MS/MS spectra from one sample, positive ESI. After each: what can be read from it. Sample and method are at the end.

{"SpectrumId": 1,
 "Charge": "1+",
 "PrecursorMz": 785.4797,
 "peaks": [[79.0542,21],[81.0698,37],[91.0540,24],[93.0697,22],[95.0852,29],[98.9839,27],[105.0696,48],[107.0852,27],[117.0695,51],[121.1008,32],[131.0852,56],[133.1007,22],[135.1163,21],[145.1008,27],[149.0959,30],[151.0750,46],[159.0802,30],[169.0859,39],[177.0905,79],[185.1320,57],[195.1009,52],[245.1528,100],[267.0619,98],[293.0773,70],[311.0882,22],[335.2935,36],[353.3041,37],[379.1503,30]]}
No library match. Formula: undetermined. Low-mass fragments fit 169.0859 C9H13O3+, 149.0959 C10H13O+, 135.1163 C10H15+, 131.0852 C10H11+, 117.0695 C9H9+, 107.0852 C8H11+, 105.0696 C8H9+, 95.0852 C7H11+, 93.0697 C7H9+, 91.0540 C7H7+, 81.0698 C6H9+, 79.0542 C6H7+. Elutes at 6.7 min.

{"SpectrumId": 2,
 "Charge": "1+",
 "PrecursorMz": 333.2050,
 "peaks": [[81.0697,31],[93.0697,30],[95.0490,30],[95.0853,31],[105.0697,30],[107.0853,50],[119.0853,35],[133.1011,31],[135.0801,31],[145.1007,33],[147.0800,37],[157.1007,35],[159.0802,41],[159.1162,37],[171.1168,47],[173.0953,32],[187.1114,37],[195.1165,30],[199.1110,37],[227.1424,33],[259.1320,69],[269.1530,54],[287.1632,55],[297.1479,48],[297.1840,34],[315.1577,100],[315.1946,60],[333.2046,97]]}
Ion formula C20H29O4+; adduct and structure open. Estimated probability 1.00. Elutes at 6.7 min.
Annotated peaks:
81.0697 C6H9+
93.0697 C7H9+
95.0490 C6H7O+
95.0853 C7H11+
105.0697 C8H9+
107.0853 C8H11+
119.0853 C9H11+
135.0801 C9H11O+
147.0800 C10H11O+
157.1007 C12H13+
159.0802 C11H11O+
159.1162 C12H15+
171.1168 C13H15+
173.0953 C12H13O+
187.1114 C13H15O+
199.1110 C14H15O+
227.1424 C16H19O+
259.1320 C16H19O3+ (C4H10O lost)
269.1530 C18H21O2+ (C2H8O2 lost)
287.1632 C18H23O3+ (C2H6O lost)
297.1840 C20H25O2+ (2 H2O lost)
315.1946 C20H27O3+ (H2O lost)
333.2046 C20H29O4+ (precursor)

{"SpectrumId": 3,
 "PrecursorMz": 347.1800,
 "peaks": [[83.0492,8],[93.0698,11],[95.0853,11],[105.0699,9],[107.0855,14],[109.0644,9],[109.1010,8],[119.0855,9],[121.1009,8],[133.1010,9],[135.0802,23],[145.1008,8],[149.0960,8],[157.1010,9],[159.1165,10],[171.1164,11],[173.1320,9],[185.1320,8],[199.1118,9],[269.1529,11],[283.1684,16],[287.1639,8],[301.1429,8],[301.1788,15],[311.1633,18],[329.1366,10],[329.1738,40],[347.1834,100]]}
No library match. Formula: undetermined. Low-mass fragments fit 173.1320 C13H17+, 171.1164 C13H15+, 159.1165 C12H15+, 157.1010 C12H13+, 149.0960 C10H13O+, 135.0802 C9H11O+, 119.0855 C9H11+, 109.1010 C8H13+, 109.0644 C7H9O+, 107.0855 C8H11+, 105.0699 C8H9+, 95.0853 C7H11+, 93.0698 C7H9+, 83.0492 C5H7O+. Elutes at 7.2 min.

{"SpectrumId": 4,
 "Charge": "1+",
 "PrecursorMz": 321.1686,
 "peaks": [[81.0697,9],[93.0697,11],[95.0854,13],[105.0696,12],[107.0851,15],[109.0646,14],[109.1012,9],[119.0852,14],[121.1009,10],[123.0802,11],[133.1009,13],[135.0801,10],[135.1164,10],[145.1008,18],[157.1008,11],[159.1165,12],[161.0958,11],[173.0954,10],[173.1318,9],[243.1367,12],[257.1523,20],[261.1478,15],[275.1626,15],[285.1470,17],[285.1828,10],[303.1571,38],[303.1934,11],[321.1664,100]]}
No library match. Formula: undetermined. Mass differences fit H2O to 303.1571, 2 H2O to 285.1470, CH2O2 to 275.1626, CH2O2 + H2O to 257.1523. Low-mass fragments fit 173.1318 C13H17+, 159.1165 C12H15+, 157.1008 C12H13+, 135.1164 C10H15+, 135.0801 C9H11O+, 123.0802 C8H11O+, 119.0852 C9H11+, 109.1012 C8H13+, 109.0646 C7H9O+, 107.0851 C8H11+, 105.0696 C8H9+, 95.0854 C7H11+, 93.0697 C7H9+, 81.0697 C6H9+. Elutes at 6.7 min.

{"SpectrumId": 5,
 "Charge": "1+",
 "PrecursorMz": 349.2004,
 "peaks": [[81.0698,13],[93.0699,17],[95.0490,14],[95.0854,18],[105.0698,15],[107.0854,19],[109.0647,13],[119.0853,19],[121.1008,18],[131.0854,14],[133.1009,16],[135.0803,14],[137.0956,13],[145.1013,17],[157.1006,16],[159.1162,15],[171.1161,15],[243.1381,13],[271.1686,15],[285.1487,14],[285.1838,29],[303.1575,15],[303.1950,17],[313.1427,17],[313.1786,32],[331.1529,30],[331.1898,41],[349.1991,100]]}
C20H29O5+; most likely C20H28O5 as [M+H]+. No structure assigned. Estimated probability 0.87. Elutes at 7.0 min.
Annotated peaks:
81.0698 C6H9+
93.0699 C7H9+
95.0490 C6H7O+
95.0854 C7H11+
105.0698 C8H9+
107.0854 C8H11+
109.0647 C7H9O+
119.0853 C9H11+
131.0854 C10H11+
135.0803 C9H11O+
137.0956 C9H13O+
157.1006 C12H13+
159.1162 C12H15+
171.1161 C13H15+
243.1381 C16H19O2+
271.1686 C18H23O2+ (C2H6O3 lost)
285.1487 C18H21O3+ (C2H8O2 lost)
285.1838 C19H25O2+ (CH2O2 + H2O lost)
303.1575 C18H23O4+ (C2H6O lost)
303.1950 C19H27O3+ (CH2O2 lost)
313.1786 C20H25O3+ (2 H2O lost)
331.1898 C20H27O4+ (H2O lost)
349.1991 C20H29O5+ (precursor)

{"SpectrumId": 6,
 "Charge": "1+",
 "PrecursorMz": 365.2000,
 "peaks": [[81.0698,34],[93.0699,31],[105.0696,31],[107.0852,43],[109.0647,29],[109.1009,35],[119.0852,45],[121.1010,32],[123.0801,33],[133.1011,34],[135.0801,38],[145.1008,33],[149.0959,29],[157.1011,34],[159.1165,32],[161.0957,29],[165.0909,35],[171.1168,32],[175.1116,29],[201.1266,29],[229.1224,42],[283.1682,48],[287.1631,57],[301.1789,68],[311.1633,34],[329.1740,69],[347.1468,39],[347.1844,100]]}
Probably not a sample metabolite as such: calcium adduct ion, CaC16H36NO3Cl+. This scan alone may not settle the call. Estimated probability 0.64. Elutes at 6.9 min.

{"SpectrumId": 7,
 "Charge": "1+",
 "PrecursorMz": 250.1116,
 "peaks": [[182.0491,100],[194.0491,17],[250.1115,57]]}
[M+H]+ of C11H15N5S; best candidate, uncertain: N-(3-methylbut-2-enyl)-2-methylsulfanyl-7H-purin-6-amine, CSc1nc(NCC=C(C)C)c2[nH]cnc2n1. Estimated probability 0.61. Elutes at 7.1 min.
Annotated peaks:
182.0491 C6H8N5S+ (C5H8 lost)
194.0491 C7H8N5S+ (C4H8 lost)
250.1115 C11H16N5S+ (precursor)
Structure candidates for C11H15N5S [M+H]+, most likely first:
N-(3-methylbut-2-enyl)-2-methylsulfanyl-7H-purin-6-amine, CSc1nc(NCC=C(C)C)c2[nH]cnc2n1: 61%
other: 39%

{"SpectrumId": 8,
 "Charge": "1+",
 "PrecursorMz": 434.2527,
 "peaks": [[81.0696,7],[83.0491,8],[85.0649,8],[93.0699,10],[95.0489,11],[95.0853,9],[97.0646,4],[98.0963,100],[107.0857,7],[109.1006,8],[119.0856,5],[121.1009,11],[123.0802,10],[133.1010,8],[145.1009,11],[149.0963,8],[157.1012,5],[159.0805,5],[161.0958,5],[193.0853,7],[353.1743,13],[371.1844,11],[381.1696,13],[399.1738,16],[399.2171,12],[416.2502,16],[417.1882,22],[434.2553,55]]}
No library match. Formula candidates: C24H36NO6+ 0.38. Low-mass fragments fit 149.0963 C10H13O+, 123.0802 C8H11O+, 109.1006 C8H13+, 107.0857 C8H11+, 98.0963 C6H12N+, 95.0853 C7H11+, 95.0489 C6H7O+, 93.0699 C7H9+, 85.0649 C5H9O+, 83.0491 C5H7O+, 81.0696 C6H9+. Elutes at 7.0 min.

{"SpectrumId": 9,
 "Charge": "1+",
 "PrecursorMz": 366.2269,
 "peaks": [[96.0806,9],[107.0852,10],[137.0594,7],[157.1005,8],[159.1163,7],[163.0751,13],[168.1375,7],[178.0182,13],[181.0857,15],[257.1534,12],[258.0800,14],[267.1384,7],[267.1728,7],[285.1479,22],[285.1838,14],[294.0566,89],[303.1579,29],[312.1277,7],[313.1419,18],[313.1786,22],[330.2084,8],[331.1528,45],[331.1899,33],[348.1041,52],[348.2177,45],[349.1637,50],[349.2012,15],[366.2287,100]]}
Ion formula probably C20H32NO5+. Elutes at 6.9 min.

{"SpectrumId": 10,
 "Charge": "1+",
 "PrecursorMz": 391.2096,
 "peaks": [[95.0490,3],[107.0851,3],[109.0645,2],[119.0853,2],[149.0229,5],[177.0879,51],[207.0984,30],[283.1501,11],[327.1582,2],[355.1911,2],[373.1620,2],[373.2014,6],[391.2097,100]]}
Ion formula probably C22H31O6+. This scan alone may not settle the call. Elutes at 6.9 min.

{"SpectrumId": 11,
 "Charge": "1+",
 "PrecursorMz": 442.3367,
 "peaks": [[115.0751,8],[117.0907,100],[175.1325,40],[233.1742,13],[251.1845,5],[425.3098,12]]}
Likely PPG (7), CC(O)COC(C)COC(C)COC(C)COC(C)COC(C)COC(C)CO (C21H44O8, [M+NH4]+). Class: Organooxygen compounds. Estimated probability 0.76. Elutes at 6.9 min.
Annotated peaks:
115.0751 C6H11O2+
117.0907 C6H13O2+
175.1325 C9H19O3+
233.1742 C12H25O4+
251.1845 C12H27O5+
425.3098 C21H45O8+ (NH3 lost)
Structure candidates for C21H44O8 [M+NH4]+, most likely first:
PPG (7), CC(O)COC(C)COC(C)COC(C)COC(C)COC(C)COC(C)CO: 76%
CC(O)COCC(C)OCC(C)OCC(C)OCC(C)OCC(C)OCC(C)O: 4%
other: 20%

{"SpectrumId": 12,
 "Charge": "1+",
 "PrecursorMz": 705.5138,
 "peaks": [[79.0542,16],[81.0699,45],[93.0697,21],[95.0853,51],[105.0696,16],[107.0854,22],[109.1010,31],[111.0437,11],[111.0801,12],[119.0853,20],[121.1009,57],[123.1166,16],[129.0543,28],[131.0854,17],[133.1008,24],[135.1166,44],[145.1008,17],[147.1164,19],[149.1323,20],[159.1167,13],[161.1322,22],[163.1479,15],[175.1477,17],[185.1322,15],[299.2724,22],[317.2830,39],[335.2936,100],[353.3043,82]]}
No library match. Formula candidates: C38H73O11+ 0.82. The first would be C38H72O11 as [M+H]+. If C38H73O11+: assigned ions: 353.3043 C22H41O3+, 335.2936 C22H39O2+, 317.2830 C22H37O+, 299.2724 C22H35+, 185.1322 C14H17+, 175.1477 C13H19+, 163.1479 C12H19+, 161.1322 C12H17+, 159.1167 C12H15+, 149.1323 C11H17+, 147.1164 C11H15+, 135.1166 C10H15+, 131.0854 C10H11+, 129.0543 C6H9O3+, 123.1166 C9H15+, 119.0853 C9H11+, 111.0801 C7H11O+, 111.0437 C6H7O2+, 109.1010 C8H13+, 107.0854 C8H11+, 105.0696 C8H9+, 95.0853 C7H11+, 93.0697 C7H9+, 81.0699 C6H9+, 79.0542 C6H7+. Elutes at 7.2 min.

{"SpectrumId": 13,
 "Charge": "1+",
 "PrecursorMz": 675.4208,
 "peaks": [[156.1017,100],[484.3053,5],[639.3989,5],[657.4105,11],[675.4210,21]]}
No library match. Formula candidates: C37H59N2O9+ 0.75. The first would be C37H58N2O9 as [M+H]+. If C37H59N2O9+: main product ions: 657.4105 C37H57N2O8+, 639.3989 C37H55N2O7+, 484.3053 C29H42NO5+, 156.1017 C8H14NO2+. Mass differences fit H2O to 657.4105. Elutes at 7.1 min.

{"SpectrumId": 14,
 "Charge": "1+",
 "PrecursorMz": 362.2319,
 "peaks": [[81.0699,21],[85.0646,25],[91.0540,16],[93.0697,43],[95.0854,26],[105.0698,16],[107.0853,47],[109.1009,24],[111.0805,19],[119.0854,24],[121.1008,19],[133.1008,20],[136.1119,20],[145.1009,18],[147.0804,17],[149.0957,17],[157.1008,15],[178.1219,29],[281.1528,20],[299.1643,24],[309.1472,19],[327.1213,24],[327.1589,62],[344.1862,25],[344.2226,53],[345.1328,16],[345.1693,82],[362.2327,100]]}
Ion formula probably C21H32NO4+. Estimated probability 0.70. Elutes at 6.9 min.
Annotated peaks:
81.0699 C6H9+
85.0646 C5H9O+
91.0540 C7H7+
93.0697 C7H9+
95.0854 C7H11+
105.0698 C8H9+
107.0853 C8H11+
109.1009 C8H13+
111.0805 C7H11O+
119.0854 C9H11+
136.1119 C9H14N+
147.0804 C10H11O+
149.0957 C10H13O+
157.1008 C12H13+
178.1219 C11H16NO+
281.1528 C19H21O2+ (C2H11NO2 lost)
299.1643 C19H23O3+ (C2H9NO lost)
362.2327 C21H32NO4+ (precursor)

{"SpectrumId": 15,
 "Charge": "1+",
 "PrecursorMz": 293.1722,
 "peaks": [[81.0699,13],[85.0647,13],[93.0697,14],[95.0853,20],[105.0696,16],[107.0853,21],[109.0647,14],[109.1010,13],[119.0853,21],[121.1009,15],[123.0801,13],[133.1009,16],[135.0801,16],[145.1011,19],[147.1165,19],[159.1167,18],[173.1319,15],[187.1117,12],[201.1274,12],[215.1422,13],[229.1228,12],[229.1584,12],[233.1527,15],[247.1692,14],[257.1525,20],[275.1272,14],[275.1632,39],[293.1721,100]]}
C15H26NaO4+; most likely C15H26O4 as [M+Na]+. No structure assigned. Another ion of the same compound would help confirm this. Estimated probability 0.75. Elutes at 7.2 min.
Annotated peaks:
81.0699 C6H9+
85.0647 C5H9O+
93.0697 C7H9+
95.0853 C7H11+
105.0696 C8H9+
107.0853 C8H11+
109.0647 C7H9O+
109.1010 C8H13+
119.0853 C9H11+
123.0801 C8H11O+
135.0801 C9H11O+
147.1165 C11H15+
159.1167 C12H15+
173.1319 C13H17+
187.1117 C13H15O+
201.1274 C14H17O+ (CH9NaO3 lost)
215.1422 C15H19O+ (H7NaO3 lost)
233.1527 C15H21O2+ (H5NaO2 lost)
293.1721 C15H26NaO4+ (precursor)

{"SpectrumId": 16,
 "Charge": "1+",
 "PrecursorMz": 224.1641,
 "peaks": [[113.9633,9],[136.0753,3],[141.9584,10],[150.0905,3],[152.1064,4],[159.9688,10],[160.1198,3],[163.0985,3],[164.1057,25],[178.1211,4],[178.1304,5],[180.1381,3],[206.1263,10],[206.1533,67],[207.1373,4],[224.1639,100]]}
C13H22NO2+; most likely C13H21NO2 as [M+H]+. No structure assigned. Estimated probability 0.83. Elutes at 6.7 min.
Annotated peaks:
136.0753 C8H10NO+ (C5H12O lost)
150.0905 C9H12NO+ (C4H10O lost)
152.1064 C9H14NO+ (C4H8O lost)
164.1057 C10H14NO+ (C3H8O lost)
180.1381 C11H18NO+ (C2H4O lost)
206.1533 C13H20NO+ (H2O lost)
207.1373 C13H19O2+ (NH3 lost)
224.1639 C13H22NO2+ (precursor)

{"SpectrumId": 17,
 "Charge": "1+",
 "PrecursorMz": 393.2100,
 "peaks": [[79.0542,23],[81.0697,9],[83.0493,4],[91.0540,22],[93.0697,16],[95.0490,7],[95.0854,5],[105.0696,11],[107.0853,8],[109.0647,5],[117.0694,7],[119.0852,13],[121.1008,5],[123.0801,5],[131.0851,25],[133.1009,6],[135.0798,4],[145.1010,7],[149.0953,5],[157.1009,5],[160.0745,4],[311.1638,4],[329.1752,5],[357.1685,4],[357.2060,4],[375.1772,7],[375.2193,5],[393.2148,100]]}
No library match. Formula candidates: C18H33O9+ 0.45. Low-mass fragments fit 157.1009 C12H13+, 149.0953 C10H13O+, 135.0798 C9H11O+, 131.0851 C10H11+, 123.0801 C8H11O+, 119.0852 C9H11+, 117.0694 C9H9+, 109.0647 C7H9O+, 107.0853 C8H11+, 105.0696 C8H9+, 95.0854 C7H11+, 95.0490 C6H7O+, 93.0697 C7H9+, 91.0540 C7H7+, 83.0493 C5H7O+, 81.0697 C6H9+, 79.0542 C6H7+. Elutes at 6.8 min.

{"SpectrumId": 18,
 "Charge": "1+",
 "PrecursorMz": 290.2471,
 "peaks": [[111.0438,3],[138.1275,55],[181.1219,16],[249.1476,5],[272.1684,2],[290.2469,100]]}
Ion formula C19H32NO+; adduct and structure open. This scan alone may not settle the call. Estimated probability 0.94. Elutes at 7.2 min.
Annotated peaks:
138.1275 C9H16N+
290.2469 C19H32NO+ (precursor)

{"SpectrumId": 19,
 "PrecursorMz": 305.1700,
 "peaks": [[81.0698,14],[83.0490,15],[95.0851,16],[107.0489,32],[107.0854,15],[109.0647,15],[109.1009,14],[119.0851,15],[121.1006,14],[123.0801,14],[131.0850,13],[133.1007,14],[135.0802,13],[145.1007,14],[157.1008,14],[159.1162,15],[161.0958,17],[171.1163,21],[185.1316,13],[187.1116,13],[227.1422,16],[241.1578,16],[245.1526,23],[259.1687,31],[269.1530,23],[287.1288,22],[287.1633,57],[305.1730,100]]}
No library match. Formula: undetermined. Low-mass fragments fit 123.0801 C8H11O+, 119.0851 C9H11+, 109.1009 C8H13+, 109.0647 C7H9O+, 107.0854 C8H11+, 95.0851 C7H11+, 83.0490 C5H7O+, 81.0698 C6H9+. Elutes at 6.8 min.
